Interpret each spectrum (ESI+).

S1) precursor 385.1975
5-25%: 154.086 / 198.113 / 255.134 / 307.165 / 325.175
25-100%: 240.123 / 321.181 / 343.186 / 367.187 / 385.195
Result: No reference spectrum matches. Formula candidates: C18H29N2O7+, score 0.87. The first would be C18H28N2O7 as [M+H]+. If C18H29N2O7+: fragments: 367.187 C18H27N2O6+, 343.186 C16H27N2O6+, 325.175 C16H25N2O5+, 321.181 C17H25N2O4+, 307.165 C16H23N2O4+, 255.134 C12H19N2O4+, 240.123 C12H18NO4+, 198.113 C10H16NO3+, 154.086 C8H12NO2+. Mass differences fit H2O to 367.187, C2H2O to 343.186, C2H4O2 to 325.175, CH2O2 + H2O to 321.181. Elutes at 197 s.

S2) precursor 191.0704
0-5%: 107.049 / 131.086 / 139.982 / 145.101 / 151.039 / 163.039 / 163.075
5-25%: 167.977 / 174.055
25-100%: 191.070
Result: Best ion formula, uncertain: C11H11O3+. This scan alone may not settle the call. Elutes at 185 s.

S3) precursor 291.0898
5-25%: 79.054 [C6H7+]
25-100%: 81.070 [C6H9+] / 85.028 [C4H5O2+] / 99.080 [C6H11O+] / 123.044 [C7H7O2+] / 163.075 [C10H11O2+] / 181.086 [C10H13O3+] / 183.102 [C10H15O3+] / 199.096 [C10H15O4+ loss of C2H4O2S] / 291.093 [C12H19O6S+ (precursor)]
Result: C12H19O6S+; most likely C12H18O6S as [M+H]+. No structure assigned. Elutes at 172 s.

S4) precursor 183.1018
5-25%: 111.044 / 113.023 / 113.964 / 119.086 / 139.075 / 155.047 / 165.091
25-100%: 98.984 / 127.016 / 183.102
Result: The ion is C10H15O3+. Some main peaks are unassigned, so the spectrum may be mixed. Elutes at 205 s.

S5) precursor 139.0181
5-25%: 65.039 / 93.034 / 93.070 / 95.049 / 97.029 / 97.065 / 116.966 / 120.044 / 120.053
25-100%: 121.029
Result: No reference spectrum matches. Formula: undetermined. Fragments with one fitting formula: 65.039 C5H5+. Elutes at 179 s.

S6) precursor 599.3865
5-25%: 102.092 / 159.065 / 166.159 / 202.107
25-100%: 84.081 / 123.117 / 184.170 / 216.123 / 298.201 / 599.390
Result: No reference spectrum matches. Formula: undetermined. Fragments with one fitting formula: 166.159 C11H20N+, 123.117 C9H15+, 102.092 C5H12NO+, 84.081 C5H10N+. Elutes at 158 s.

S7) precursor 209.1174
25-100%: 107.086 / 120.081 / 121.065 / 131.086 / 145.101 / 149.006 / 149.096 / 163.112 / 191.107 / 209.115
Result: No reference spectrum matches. Formula: undetermined. Mass differences fit H2O to 191.107, CH2O2 to 163.112, C2H4O2 to 149.096, CH2O2 + H2O to 145.101. Fragments with one fitting formula: 163.112 C11H15O+, 149.096 C10H13O+, 145.101 C11H13+, 131.086 C10H11+, 121.065 C8H9O+, 107.086 C8H11+. Elutes at 178 s.

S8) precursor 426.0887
5-25%: 113.006 [C5H5OS+] / 127.021 [C6H7OS+] / 139.039 [C7H7O3+] / 177.055 [C10H9O3+] / 195.065 [C10H11O4+] / 243.032 [C10H11O5S+]
25-100%: 121.028 [C7H5O2+] / 132.995 [C4H5O3S+] / 173.027 [C7H9O3S+] / 215.037 [C9H11O4S+]
Result: C15H24NO9S2+; most likely C15H20O9S2 as [M+NH4]+. No structure assigned. Elutes at 176 s.

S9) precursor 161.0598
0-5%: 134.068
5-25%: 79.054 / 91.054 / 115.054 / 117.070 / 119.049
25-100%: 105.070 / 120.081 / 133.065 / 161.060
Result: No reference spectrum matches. Formula: undetermined. Mass differences fit CO to 133.065, C2H2O to 119.049, CH2O2 to 115.054. Fragments with one fitting formula: 117.070 C9H9+, 115.054 C9H7+, 105.070 C8H9+, 91.054 C7H7+, 79.054 C6H7+. Elutes at 173 s.

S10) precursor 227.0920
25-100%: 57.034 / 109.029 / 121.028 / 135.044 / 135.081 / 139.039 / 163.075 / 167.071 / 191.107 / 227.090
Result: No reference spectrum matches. Formula: undetermined. Mass differences fit C2H4O2 to 167.071, CH2O2 + H2O to 163.075. Fragments with one fitting formula: 167.071 C9H11O3+, 139.039 C7H7O3+, 135.081 C9H11O+, 109.029 C6H5O2+, 57.034 C3H5O+. Elutes at 180 s.

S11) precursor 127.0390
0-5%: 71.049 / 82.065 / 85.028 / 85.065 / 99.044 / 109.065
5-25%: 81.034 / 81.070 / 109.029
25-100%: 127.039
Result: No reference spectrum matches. Formula: undetermined. Mass differences fit H2O to 109.029, CO to 99.044, C2H2O to 85.028, CH2O2 to 81.034. Fragments with one fitting formula: 109.029 C6H5O2+, 99.044 C5H7O2+, 85.028 C4H5O2+, 81.034 C5H5O+, 71.049 C4H7O+. Elutes at 156 s.

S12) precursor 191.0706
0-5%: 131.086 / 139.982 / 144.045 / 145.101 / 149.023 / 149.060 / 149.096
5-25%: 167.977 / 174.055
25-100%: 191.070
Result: Best ion formula, uncertain: C11H11O3+. This scan alone may not settle the call. Elutes at 210 s.

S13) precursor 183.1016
5-25%: 122.068
25-100%: 113.964 / 125.060 [C7H9O2+ loss of C3H6O] / 131.974 / 139.075 [C8H11O2+ loss of C2H4O] / 141.055 [C7H9O3+ loss of C3H6] / 159.969 / 165.091 [C10H13O2+ loss of H2O] / 167.070 [C9H11O3+ loss of CH4] / 183.102 [C10H15O3+ (precursor)]
Result: C10H15O3+; most likely C10H14O3 as [M+H]+. No structure assigned. Elutes at 147 s.
Chance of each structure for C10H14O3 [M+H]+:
Ramulosin, CC1CC2CCCC(O)=C2C(=O)O1, p=10%
not listed, p=90%

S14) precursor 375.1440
5-25%: 79.054 [C6H7+] / 107.049 [C7H7O+]
25-100%: 95.049 [C6H7O+] / 105.070 [C8H9+] / 119.049 [C8H7O+] / 123.081 [C8H11O+] / 133.065 [C9H9O+] / 135.044 [C8H7O2+] / 161.060 [C10H9O2+] / 179.070 [C10H11O3+]
Result: Best ion formula, uncertain: C20H23O7+. Elutes at 142 s.

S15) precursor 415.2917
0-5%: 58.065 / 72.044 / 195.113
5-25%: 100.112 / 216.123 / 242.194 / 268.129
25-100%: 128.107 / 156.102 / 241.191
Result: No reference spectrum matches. Formula candidates: C20H39N4O5+, score 0.33. Fragments with one fitting formula: 156.102 C8H14NO2+, 128.107 C7H14NO+, 100.112 C6H14N+. Elutes at 166 s.

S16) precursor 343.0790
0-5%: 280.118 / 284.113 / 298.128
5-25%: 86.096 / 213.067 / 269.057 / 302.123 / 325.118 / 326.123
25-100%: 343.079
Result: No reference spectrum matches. Formula: undetermined. Fragments with one fitting formula: 86.096 C5H12N+. Elutes at 154 s.

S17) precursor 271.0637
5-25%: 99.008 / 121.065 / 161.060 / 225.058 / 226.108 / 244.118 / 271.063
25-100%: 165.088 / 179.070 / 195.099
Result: Best ion formula, uncertain: C12H15O5S+. This scan alone may not settle the call. Some main peaks are unassigned, so the spectrum may be mixed. Elutes at 181 s.

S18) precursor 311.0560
0-5%: 99.044 [C5H7O2+] / 165.055 [C9H9O3+] / 183.102 [C10H15O3+] / 196.043 / 293.044
5-25%: 201.052 [C10H10NaO3+] / 219.063 [C10H12NaO4+ loss of C2H4O2S] / 249.107 / 293.211
25-100%: 311.056 [C12H16NaO6S+ (precursor)]
Result: Best ion formula, uncertain: C12H16NaO6S+. Another ion of the same compound would help confirm this. Elutes at 160 s.

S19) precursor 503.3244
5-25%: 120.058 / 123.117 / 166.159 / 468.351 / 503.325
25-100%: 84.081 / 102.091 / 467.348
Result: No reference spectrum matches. Formula: undetermined. Mass differences fit HCl to 467.348. Fragments with one fitting formula: 166.159 C11H20N+, 123.117 C9H15+, 102.091 C5H12NO+, 84.081 C5H10N+. Elutes at 162 s.

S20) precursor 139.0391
5-25%: 65.039 [C5H5+ loss of C2H2O3] / 80.050 / 93.034 [C6H5O+ loss of CH2O2] / 93.070 / 95.049 [C6H7O+ loss of CO2] / 116.966 / 120.044 / 122.032 / 139.039 [C7H7O3+ (precursor)]
25-100%: 121.028 [C7H5O2+ loss of H2O]
Result: C7H7O3+; most likely C7H6O3 as [M+H]+. No structure assigned. Elutes at 183 s.
Chance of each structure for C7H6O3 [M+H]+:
3-(furan-2-yl)prop-2-enoic acid, O=C(O)C=Cc1ccco1, p=7%
5-(2-oxopropylidene)furan-2-one, CC(=O)C=C1C=CC(=O)O1, p=5%
not listed, p=88%

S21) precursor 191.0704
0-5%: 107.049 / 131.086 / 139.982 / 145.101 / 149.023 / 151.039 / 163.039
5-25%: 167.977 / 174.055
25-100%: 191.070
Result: Best ion formula, uncertain: C11H11O3+. This scan alone may not settle the call. Elutes at 197 s.

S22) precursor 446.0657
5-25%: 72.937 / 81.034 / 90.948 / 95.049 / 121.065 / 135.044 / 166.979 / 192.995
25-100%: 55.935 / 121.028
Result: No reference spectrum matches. Formula candidates: C19H16N3O8S+, score 0.21. Fragments with one fitting formula: 121.065 C8H9O+, 95.049 C6H7O+, 81.034 C5H5O+. Elutes at 140 s.

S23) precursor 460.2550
5-25%: 81.070 [C6H9+] / 84.081 [C5H10N+] / 102.091 [C5H12NO+] / 115.039 [C5H7O3+] / 159.065 [C7H11O4+] / 189.076 [C8H13O5+]
25-100%: 123.117 [C9H15+] / 216.123 [C10H18NO4+] / 246.134 [C11H20NO5+] / 460.254 [C22H38NO9+ (precursor)]
Result: Best ion formula, uncertain: C22H38NO9+. Elutes at 175 s.

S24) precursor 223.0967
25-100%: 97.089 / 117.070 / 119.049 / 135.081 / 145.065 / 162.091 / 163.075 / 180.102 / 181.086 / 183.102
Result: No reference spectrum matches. Formula: undetermined. Mass differences fit C2H2O to 181.086, C2H4O2 to 163.075. Fragments with one fitting formula: 135.081 C9H11O+, 117.070 C9H9+. Elutes at 201 s.

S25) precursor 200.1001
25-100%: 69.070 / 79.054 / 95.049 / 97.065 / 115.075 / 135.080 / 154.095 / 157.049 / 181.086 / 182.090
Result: C10H15O4+; most likely C10H14O4 as [M+H]+. No structure assigned. The selected precursor is its M+1 isotope peak. Elutes at 144 s.

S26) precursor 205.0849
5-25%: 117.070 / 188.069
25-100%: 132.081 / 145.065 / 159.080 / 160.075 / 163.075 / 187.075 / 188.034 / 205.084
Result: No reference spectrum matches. Formula: undetermined. Mass differences fit H2O to 187.075, C2H2O to 163.075, CH2O2 to 159.080, C2H4O2 to 145.065. Fragments with one fitting formula: 132.081 C9H10N+, 117.070 C9H9+. Elutes at 163 s.

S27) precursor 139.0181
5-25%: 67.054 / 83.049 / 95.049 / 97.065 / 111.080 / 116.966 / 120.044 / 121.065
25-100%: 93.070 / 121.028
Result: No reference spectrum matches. Formula: undetermined. Elutes at 206 s.

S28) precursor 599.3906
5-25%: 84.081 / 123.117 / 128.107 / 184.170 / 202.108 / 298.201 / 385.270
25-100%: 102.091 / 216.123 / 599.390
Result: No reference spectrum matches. Formula candidates: C31H55N2O9+, score 0.64. If C31H55N2O9+: fragments: 385.270 C20H37N2O5+, 298.201 C16H28NO4+, 216.123 C10H18NO4+, 202.108 C9H16NO4+, 184.170 C11H22NO+, 128.107 C7H14NO+, 123.117 C9H15+, 102.091 C5H12NO+, 84.081 C5H10N+. Elutes at 179 s.

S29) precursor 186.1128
5-25%: 107.086 [C8H11+ loss of CH5NO3]
25-100%: 57.070 [C4H9+] / 81.070 [C6H9+] / 85.028 [C4H5O2+] / 102.055 [C4H8NO2+ loss of C5H8O] / 102.091 [C5H12NO+ loss of C4H4O2] / 121.101 / 125.060 [C7H9O2+ loss of C2H7NO] / 139.075 [C8H11O2+ loss of CH5NO] / 167.107
Result: C9H16NO3+; most likely C9H15NO3 as [M+H]+. No structure assigned. Elutes at 162 s.
Chance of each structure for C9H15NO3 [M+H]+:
CC(=O)CC(=O)NC(=O)CC(C)C (in silico), p=7%
2-methyl-N-(3-oxobutanoyl)butanamide, CCC(C)C(=O)NC(=O)CC(C)=O, p=6%
N-(3-oxobutanoyl)pentanamide, CCCCC(=O)NC(=O)CC(C)=O, p=4%
not listed, p=83%

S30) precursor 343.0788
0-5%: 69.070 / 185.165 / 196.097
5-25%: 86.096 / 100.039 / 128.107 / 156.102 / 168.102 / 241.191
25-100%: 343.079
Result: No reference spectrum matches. Formula: undetermined. Fragments with one fitting formula: 156.102 C8H14NO2+, 128.107 C7H14NO+, 100.039 C4H6NO2+, 86.096 C5H12N+, 69.070 C5H9+. Elutes at 184 s.

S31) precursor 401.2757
0-5%: 143.090
5-25%: 86.096 [C5H12N+] / 228.179
25-100%: 114.091 [C6H12NO+] / 142.086 [C7H12NO2+] / 227.176 [C12H23N2O2+]
Result: C19H37N4O5+; most likely C19H36N4O5 as [M+H]+. No structure assigned. Another ion of the same compound would help confirm this. Elutes at 148 s.

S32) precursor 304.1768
0-5%: 135.044 [C8H7O2+]
5-25%: 72.081 / 86.096 / 121.028 [C7H5O2+] / 128.107 / 148.060 / 159.092 / 188.071 [C11H10NO2+] / 205.097
25-100%: 113.060 [C6H9O2+]
Result: [M+NH4]+ of C14H22O6; best candidate, uncertain: C=C(C)C(=O)OCCOCCOCCOC(=O)C(=C)C. Elutes at 146 s.
Chance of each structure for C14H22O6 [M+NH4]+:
C=C(C)C(=O)OCCOCCOCCOC(=O)C(=C)C, p=70%
not listed, p=30%

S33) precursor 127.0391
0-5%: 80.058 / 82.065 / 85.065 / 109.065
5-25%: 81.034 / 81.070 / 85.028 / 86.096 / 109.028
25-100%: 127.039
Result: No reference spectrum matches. Formula: undetermined. Mass differences fit H2O to 109.028, C2H2O to 85.028, CH2O2 to 81.034. Fragments with one fitting formula: 109.028 C6H5O2+, 85.028 C4H5O2+, 81.034 C5H5O+. Elutes at 145 s.

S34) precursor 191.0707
0-5%: 107.049 [C7H7O+ loss of C4H4O2] / 139.982 / 151.039 [C8H7O3+ loss of C3H4] / 163.039 [C9H7O3+ loss of C2H4] / 173.096
5-25%: 131.086 / 145.101 / 167.977 / 174.055
25-100%: 191.070 [C11H11O3+ (precursor)]
Result: The ion is C11H11O3+. This scan alone may not settle the call. Elutes at 162 s.
Chance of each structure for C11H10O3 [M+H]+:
8-hydroxy-3,5-dimethylchromen-2-one, Cc1cc2c(C)ccc(O)c2oc1=O, p=5%
7-hydroxy-3,8-dimethylchromen-2-one, Cc1cc2ccc(O)c(C)c2oc1=O, p=5%
not listed, p=90%

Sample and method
Organism: Alternaria
Instrument: Q Exactive
Material: fungal culture extract
Time: 3 weeks
Method: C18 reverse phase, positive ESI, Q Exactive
Extract: ethyl acetate
Project: Chemical and Genetic Fungal Diversity
Keywords: LCMS, ALTERNARIA
